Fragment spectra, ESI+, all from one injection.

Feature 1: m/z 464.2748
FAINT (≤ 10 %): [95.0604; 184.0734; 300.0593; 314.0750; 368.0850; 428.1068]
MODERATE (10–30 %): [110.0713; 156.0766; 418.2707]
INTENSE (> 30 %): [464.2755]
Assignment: Likely formula C24H37N3O6 ([M+H]+, ion C24H38N3O6+). It comes off at 3.2 min.
Peak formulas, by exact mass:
  464.2755 precursor
  418.2707 C23H36N3O4+
  184.0734 C9H12O4+•
  156.0766 C6H10N3O2+
  110.0713 C5H8N3+
  95.0604 C5H7N2+

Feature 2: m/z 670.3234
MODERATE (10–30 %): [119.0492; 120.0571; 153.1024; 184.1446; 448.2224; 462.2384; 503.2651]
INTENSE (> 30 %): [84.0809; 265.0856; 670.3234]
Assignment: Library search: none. No formula scored well. By mass alone: 153.1024 C8H13N2O+, 84.0809 C5H10N+. Often a marker: 84.0809 (lysine or pipecolate immonium); isomers are possible. It comes off at 3.2 min.

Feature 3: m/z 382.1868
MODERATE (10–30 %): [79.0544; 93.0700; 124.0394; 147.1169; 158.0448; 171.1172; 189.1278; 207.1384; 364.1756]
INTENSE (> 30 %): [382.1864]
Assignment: Ion formula probably C19H28NO7+. It comes off at 3.2 min.
Peak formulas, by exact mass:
  382.1864 precursor
  364.1756 C19H26NO6+
  207.1384 C13H19O2+
  189.1278 C13H17O+
  171.1172 C13H15+
  158.0448 C6H8NO4+
  147.1169 C11H15+
  124.0394 C6H6NO2+
  93.0700 C7H9+
  79.0544 C6H7+

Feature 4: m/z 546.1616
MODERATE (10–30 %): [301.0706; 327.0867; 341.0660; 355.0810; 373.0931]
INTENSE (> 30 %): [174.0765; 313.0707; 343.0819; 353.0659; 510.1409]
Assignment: Ion formula probably C26H28NO12+. It comes off at 3.2 min.
Peak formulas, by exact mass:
  510.1409 C26H24NO10+
  373.0931 C19H17O8+
  355.0810 C19H15O7+
  353.0659 C19H13O7+
  343.0819 C18H15O7+
  341.0660 C18H13O7+
  327.0867 C18H15O6+
  313.0707 C17H13O6+
  301.0706 C16H13O6+
  174.0765 C7H12NO4+

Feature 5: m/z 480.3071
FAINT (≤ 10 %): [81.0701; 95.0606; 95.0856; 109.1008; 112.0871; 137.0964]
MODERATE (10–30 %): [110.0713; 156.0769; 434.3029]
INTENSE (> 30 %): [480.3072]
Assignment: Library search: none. Ranked ion formulas (unconfirmed): C25H42N3O6+ (87% of fragment height). If right, neutral C25H41N3O6, [M+H]+. Assuming C25H42N3O6+: peaks explained: 434.3029 C24H40N3O4+, 156.0769 C6H10N3O2+, 137.0964 C9H13O+, 112.0871 C5H10N3+, 110.0713 C5H8N3+, 109.1008 C8H13+, 95.0856 C7H11+, 95.0606 C5H7N2+, 81.0701 C6H9+. Losses from the precursor: CH2O2 to 434.3029. It comes off at 3.2 min.

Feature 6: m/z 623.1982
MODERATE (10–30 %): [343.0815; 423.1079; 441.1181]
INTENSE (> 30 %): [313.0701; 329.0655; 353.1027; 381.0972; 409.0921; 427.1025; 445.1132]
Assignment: Likely formula C29H34O15 ([M+H]+, ion C29H35O15+). Class: Flavonoids. It comes off at 3.3 min.
Peak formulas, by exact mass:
  445.1132 C22H21O10+
  441.1181 C23H21O9+
  427.1025 C22H19O9+
  381.0972 C21H17O7+
  353.1027 C20H17O6+
  343.0815 C18H15O7+
  329.0655 C17H13O7+
  313.0701 C17H13O6+

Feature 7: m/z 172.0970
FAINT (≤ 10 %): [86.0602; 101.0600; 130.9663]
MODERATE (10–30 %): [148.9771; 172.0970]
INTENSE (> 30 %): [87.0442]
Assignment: Ion formula probably C8H14NO3+. May be an in-source fragment. It comes off at 3.3 min.
Peak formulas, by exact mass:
  172.0970 precursor
  87.0442 C4H7O2+

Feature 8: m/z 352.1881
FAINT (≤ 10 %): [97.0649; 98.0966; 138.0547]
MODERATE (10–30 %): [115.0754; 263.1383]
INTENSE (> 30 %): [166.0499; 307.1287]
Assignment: Ion formula probably C20H27NNaO3+. Another ion of the same compound would help confirm this. It comes off at 3.3 min.

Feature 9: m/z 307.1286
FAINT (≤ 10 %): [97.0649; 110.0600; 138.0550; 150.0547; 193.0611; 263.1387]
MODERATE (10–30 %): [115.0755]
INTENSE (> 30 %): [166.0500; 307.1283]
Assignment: Ion formula probably C15H19N2O5+. Another ion of the same compound would help confirm this. It comes off at 3.3 min.
Peak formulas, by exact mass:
  307.1283 precursor
  263.1387 C14H19N2O3+
  193.0611 C9H9N2O3+
  166.0500 C8H8NO3+
  138.0550 C7H8NO2+
  115.0755 C6H11O2+
  110.0600 C6H8NO+
  97.0649 C6H9O+

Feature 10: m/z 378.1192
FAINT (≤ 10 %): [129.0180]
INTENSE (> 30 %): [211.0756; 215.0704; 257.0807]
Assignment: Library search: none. Ranked ion formulas (unconfirmed): C18H20NO8+ (93% of fragment height). If right, neutral C18H16O8, [M+NH4]+. Assuming C18H20NO8+: fragments: 257.0807 C15H13O4+, 215.0704 C13H11O3+, 211.0756 C14H11O2+. It comes off at 3.4 min.

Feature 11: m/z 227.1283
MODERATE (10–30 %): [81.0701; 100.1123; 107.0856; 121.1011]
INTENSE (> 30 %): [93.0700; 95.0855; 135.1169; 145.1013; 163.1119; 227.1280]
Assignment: Likely formula C12H18O4 ([M+H]+, ion C12H19O4+). It comes off at 3.4 min.
Peak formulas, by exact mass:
  227.1280 precursor
  163.1119 C11H15O+
  145.1013 C11H13+
  135.1169 C10H15+
  121.1011 C9H13+
  107.0856 C8H11+
  95.0855 C7H11+
  93.0700 C7H9+
  81.0701 C6H9+

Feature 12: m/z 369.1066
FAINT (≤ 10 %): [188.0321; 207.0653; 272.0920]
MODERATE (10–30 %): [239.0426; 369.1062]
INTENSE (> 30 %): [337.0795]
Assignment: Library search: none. Ranked ion formulas (unconfirmed): C17H16F3N2O4+ (100% of fragment height); C12H22N2O9P+ (100% of fragment height). Losses from the precursor: CH4O to 337.0795. It comes off at 3.4 min.

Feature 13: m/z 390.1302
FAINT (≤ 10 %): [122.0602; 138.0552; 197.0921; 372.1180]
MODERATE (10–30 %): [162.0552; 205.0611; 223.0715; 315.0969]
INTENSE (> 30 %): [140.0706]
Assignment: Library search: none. Ranked ion formulas (unconfirmed): C18H20N3O7+ (100% of fragment height). If right, neutral C18H19N3O7, [M+H]+. Assuming C18H20N3O7+: fragment formulas: 372.1180 C18H18N3O6+, 315.0969 C16H15N2O5+, 223.0715 C10H11N2O4+, 205.0611 C10H9N2O3+, 197.0921 C9H13N2O3+, 162.0552 C9H8NO2+, 140.0706 C7H10NO2+, 138.0552 C7H8NO2+, 122.0602 C7H8NO+. Losses from the precursor: C2H5NO2 to 315.0969. It comes off at 3.4 min.

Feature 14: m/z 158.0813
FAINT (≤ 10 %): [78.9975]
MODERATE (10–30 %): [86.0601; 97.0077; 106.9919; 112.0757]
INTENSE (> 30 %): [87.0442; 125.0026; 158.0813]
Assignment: Ion formula probably C7H12NO3+. It comes off at 3.4 min.
Peak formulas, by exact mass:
  158.0813 precursor
  112.0757 C6H10NO+
  87.0442 C4H7O2+
  86.0601 C4H8NO+

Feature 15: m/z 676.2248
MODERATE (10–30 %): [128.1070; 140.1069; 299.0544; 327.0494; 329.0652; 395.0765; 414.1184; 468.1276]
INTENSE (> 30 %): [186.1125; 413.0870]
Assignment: Ion formula probably C32H38NO15+. It comes off at 3.4 min.
Peak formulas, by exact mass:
  468.1276 C24H22NO9+
  414.1184 C21H20NO8+
  413.0870 C21H17O9+
  395.0765 C21H15O8+
  329.0652 C17H13O7+
  327.0494 C17H11O7+
  299.0544 C16H11O6+
  186.1125 C9H16NO3+
  140.1069 C8H14NO+
  128.1070 C7H14NO+

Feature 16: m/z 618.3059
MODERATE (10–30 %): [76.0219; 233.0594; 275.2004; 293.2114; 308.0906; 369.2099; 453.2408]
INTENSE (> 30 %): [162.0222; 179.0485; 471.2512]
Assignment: Ion formula probably C28H48N3O10S+. This scan alone may not settle the call. It comes off at 3.5 min.
Peak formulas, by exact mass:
  369.2099 C20H33O4S+
  293.2114 C18H29O3+
  275.2004 C18H27O2+
  162.0222 C5H8NO3S+
  76.0219 C2H6NS+

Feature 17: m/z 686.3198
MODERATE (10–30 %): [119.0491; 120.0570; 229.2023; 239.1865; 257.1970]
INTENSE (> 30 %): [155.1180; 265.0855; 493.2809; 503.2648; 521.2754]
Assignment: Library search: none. No formula scored well. It comes off at 3.5 min.

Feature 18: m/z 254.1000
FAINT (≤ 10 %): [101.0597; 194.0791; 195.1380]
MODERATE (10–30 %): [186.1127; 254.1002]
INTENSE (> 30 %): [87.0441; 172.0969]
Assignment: [M+Na]+ of C10H17NO5; best candidate, uncertain: 2-[acetyl(2-acetyloxyethyl)amino]ethyl acetate, CC(=O)OCCN(CCOC(C)=O)C(C)=O. Class: Carboxylic acids and derivatives. It comes off at 3.6 min.
Possible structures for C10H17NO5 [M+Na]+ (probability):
  2-[acetyl(2-acetyloxyethyl)amino]ethyl acetate, CC(=O)OCCN(CCOC(C)=O)C(C)=O 0.65
  other 0.35
Peak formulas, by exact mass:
  254.1002 precursor
  194.0791 C8H13NNaO3+
  186.1127 C9H16NO3+
  172.0969 C8H14NO3+
  101.0597 C5H9O2+
  87.0441 C4H7O2+

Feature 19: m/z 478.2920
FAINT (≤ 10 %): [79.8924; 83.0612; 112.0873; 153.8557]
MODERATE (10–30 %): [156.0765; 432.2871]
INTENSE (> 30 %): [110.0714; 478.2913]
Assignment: Ion formula probably C25H40N3O6+. It comes off at 3.6 min.
Peak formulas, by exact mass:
  478.2913 precursor
  432.2871 C24H38N3O4+
  156.0765 C6H10N3O2+
  112.0873 C5H10N3+
  110.0714 C5H8N3+
  83.0612 C4H7N2+

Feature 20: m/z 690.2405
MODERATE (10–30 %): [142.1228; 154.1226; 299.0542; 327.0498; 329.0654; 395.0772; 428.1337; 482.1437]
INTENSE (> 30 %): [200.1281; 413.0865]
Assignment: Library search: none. Ranked ion formulas (unconfirmed): C33H40NO15+ (98% of fragment height). Assuming C33H40NO15+: peaks explained: 482.1437 C25H24NO9+, 428.1337 C22H22NO8+, 413.0865 C21H17O9+, 395.0772 C21H15O8+, 329.0654 C17H13O7+, 327.0498 C17H11O7+, 299.0542 C16H11O6+, 200.1281 C10H18NO3+, 154.1226 C9H16NO+. It comes off at 3.6 min.

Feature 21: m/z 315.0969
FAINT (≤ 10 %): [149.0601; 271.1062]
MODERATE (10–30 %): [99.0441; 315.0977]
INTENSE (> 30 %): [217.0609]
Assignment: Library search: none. Ranked ion formulas (unconfirmed): C12H21NaO6P+ (93% of fragment height). By mass alone: 99.0441 C5H7O2+. It comes off at 3.7 min.

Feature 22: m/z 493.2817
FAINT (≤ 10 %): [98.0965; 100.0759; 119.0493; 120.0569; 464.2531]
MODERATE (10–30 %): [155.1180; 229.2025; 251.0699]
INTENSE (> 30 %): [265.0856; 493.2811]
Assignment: [M+H]+ of C28H36N4O4; a weak lead is O=C1C2c3cc(ccc3OC2c2ccc(O)cc2)C2CC(O)=NCCCN1CCCCNCCCN2 or something close to it. It comes off at 3.7 min.
Possible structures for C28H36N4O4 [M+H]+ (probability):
  O=C1C2c3cc(ccc3OC2c2ccc(O)cc2)C2CC(O)=NCCCN1CCCCNCCCN2 0.35
  O=C1CC2NCCCNCCCCN(CCCN1)C(=O)C=Cc1ccc(O)c(c1)Oc1ccc2cc1 0.12
  O=C1CC2NCCCNCCCCN(CCCN1)C(=O)C1c3c(cccc32)OC1c1ccc(O)cc1 0.11
  O=C1CC2NCCCCNCCCN(CCCN1)C(=O)C1c3cc2ccc3OC1c1ccc(O)cc1 0.06
  other 0.36
Peak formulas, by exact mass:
  493.2811 precursor
  464.2531 C27H34N3O4+
  265.0856 C17H13O3+
  251.0699 C16H11O3+
  229.2025 C11H25N4O+
  155.1180 C8H15N2O+
  120.0569 C8H8O+•
  119.0493 C8H7O+
  100.0759 C5H10NO+
  98.0965 C6H12N+

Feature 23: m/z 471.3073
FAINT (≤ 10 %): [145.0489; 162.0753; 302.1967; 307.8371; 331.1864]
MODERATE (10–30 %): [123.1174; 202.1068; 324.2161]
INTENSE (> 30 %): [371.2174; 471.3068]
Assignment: Ion formula probably C24H43N2O7+. It comes off at 3.7 min.
Peak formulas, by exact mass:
  471.3068 precursor
  371.2174 C18H31N2O6+
  331.1864 C15H27N2O6+
  324.2161 C18H30NO4+
  302.1967 C15H28NO5+
  202.1068 C9H16NO4+
  162.0753 C6H12NO4+
  145.0489 C6H9O4+
  123.1174 C9H15+

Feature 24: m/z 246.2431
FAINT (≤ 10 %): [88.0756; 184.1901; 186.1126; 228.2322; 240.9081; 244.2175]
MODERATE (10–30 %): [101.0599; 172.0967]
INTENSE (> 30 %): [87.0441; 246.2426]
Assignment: [M+NH4]+ of C14H28O2; a weak lead is Myristic acid, CCCCCCCCCCCCCC(=O)O or something close to it. Class: Fatty Acyls. It comes off at 3.7 min.
Possible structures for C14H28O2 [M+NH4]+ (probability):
  Myristic acid, CCCCCCCCCCCCCC(=O)O 0.69
  other 0.31
Peak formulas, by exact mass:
  246.2426 precursor
  228.2322 C14H30NO+
  101.0599 C5H9O2+
  87.0441 C4H7O2+

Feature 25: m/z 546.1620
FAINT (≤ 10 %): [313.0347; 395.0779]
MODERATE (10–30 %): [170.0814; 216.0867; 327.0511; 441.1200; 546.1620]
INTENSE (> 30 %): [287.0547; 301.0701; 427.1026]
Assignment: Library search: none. Ranked ion formulas (unconfirmed): C26H28NO12+ (96% of fragment height). By mass alone: 170.0814 C8H12NO3+. It comes off at 3.7 min.

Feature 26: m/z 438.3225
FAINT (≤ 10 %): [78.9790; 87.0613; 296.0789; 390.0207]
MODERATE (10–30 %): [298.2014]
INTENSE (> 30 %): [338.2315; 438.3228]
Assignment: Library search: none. Ranked ion formulas (unconfirmed): C25H44NO5+ (59% of fragment height). It comes off at 3.7 min.

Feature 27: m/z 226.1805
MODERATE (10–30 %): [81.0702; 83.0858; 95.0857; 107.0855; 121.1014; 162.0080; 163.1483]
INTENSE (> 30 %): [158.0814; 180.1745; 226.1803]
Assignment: Ion formula C13H24NO2+; adduct and structure open. This scan alone may not settle the call. It comes off at 3.7 min.
Possible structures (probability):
  13-amino-13-oxotridecanoic acid, NC(=O)CCCCCCCCCCCC(=O)O as [M+H-H2O]+ (in silico) 0.08
  azacyclotetradecane-2,14-dione, O=C1CCCCCCCCCCCC(=O)N1 as [M+H]+ 0.03
  12-(methylamino)-12-oxododecanoic acid, CNC(=O)CCCCCCCCCCC(=O)O as [M+H-H2O]+ 0.03
  other 0.86
Peak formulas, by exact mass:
  226.1803 precursor
  180.1745 C12H22N+
  163.1483 C12H19+
  121.1014 C9H13+
  107.0855 C8H11+
  95.0857 C7H11+
  83.0858 C6H11+
  81.0702 C6H9+

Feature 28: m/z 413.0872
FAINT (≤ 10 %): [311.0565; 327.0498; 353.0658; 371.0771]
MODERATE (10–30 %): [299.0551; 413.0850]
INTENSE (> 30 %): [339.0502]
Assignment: Likely formula C21H16O9 ([M+H]+, ion C21H17O9+). It comes off at 3.7 min.
Peak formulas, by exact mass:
  413.0850 precursor
  371.0771 C19H15O8+
  353.0658 C19H13O7+
  339.0502 C18H11O7+
  299.0551 C16H11O6+

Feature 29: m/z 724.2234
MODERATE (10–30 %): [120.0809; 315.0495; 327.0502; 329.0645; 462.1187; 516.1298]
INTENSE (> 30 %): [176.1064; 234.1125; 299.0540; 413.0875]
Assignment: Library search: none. Ranked ion formulas (unconfirmed): C36H38NO15+ (98% of fragment height). By mass alone: 120.0809 C8H10N+. Often a marker: 120.0809 (phenylalanine immonium); isomers are possible. It comes off at 3.8 min.

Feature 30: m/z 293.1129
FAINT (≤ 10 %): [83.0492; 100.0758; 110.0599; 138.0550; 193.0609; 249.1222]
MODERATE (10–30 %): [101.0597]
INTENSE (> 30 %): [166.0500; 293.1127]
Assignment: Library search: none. Ranked ion formulas (unconfirmed): C14H17N2O5+ (100% of fragment height). If right, neutral C14H16N2O5, [M+H]+. Assuming C14H17N2O5+: peaks explained: 249.1222 C13H17N2O3+, 166.0500 C8H8NO3+, 138.0550 C7H8NO2+, 110.0599 C6H8NO+, 101.0597 C5H9O2+, 100.0758 C5H10NO+, 83.0492 C5H7O+. It comes off at 3.8 min.

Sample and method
Organism or sample type: Zea mays
Instrument: Q-Exactive
Preparation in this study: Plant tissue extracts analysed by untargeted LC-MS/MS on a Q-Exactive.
Treatment: uninoculated control
Time: time point T3
Material: sprout
Project: Corn Time Laps II
Accession: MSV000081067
